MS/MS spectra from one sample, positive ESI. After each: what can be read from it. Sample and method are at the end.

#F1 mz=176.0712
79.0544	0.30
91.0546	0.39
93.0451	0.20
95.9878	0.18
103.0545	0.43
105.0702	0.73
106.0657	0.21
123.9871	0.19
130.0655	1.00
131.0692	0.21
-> Ion C10H10NO2+, likely [M+H]+ of C10H9NO2; structure open. CE 90.
Annotated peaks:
- 79.0544 C6H7+ (loss of C4H3NO2)
- 91.0546 C7H7+ (loss of C3H3NO2)
- 103.0545 C8H7+ (loss of C2H3NO2)
- 105.0702 C8H9+ (loss of C2HNO2)
- 106.0657 C7H8N+ (loss of C3H2O2)
- 130.0655 C9H8N+ (loss of CH2O2)
Candidates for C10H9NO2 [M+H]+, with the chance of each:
- 0.12 Indole-3-acetic acid, O=C(O)Cc1c[nH]c2ccccc12
- 0.88 something else

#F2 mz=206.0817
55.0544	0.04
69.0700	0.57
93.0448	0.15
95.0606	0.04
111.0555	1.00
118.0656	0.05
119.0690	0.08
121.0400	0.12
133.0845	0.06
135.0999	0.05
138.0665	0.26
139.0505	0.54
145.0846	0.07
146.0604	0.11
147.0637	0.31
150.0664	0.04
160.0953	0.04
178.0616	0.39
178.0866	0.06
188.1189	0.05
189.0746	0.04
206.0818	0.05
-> Best ion formula, uncertain: C11H12NO3+. A better scan would help confirm this. Some main peaks are unassigned, so the spectrum may be mixed. CE 50.

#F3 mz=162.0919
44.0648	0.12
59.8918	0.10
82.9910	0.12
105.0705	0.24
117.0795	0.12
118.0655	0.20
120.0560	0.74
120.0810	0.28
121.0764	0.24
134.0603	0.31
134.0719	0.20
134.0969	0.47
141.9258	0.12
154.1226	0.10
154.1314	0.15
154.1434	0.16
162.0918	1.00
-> Best ion formula, uncertain: C10H12NO+. A better scan would help confirm this. CE 40.

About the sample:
Organism or sample type: Bacteroides uniformis
Acquired on: Thermo Orbitrap Exploris 480
Run details: material: culture supernatant; medium: tryptic soy broth; strain: strain F5; condition: Control; sample source: Human gut bacteria
Project: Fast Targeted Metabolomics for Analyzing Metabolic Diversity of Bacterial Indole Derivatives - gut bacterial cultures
